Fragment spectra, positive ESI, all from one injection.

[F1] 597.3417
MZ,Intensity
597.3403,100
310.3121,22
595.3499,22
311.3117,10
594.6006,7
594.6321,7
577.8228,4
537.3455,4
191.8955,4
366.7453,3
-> Composition C30H54KO9+; not identified further. This ion alone may not settle the call. RT 13.0 min.

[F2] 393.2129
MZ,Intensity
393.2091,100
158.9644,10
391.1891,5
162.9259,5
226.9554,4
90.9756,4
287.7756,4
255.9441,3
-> Composition C16H34NaO9+; not identified further. This ion alone may not settle the call. RT 13.0 min.

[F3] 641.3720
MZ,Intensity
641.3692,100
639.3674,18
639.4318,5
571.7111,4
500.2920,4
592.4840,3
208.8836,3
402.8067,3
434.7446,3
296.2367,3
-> Ion formula probably C32H58KO10+. This ion alone may not settle the call. RT 13.0 min.

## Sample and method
MS platform: maXis 4G
Run type: blank
Data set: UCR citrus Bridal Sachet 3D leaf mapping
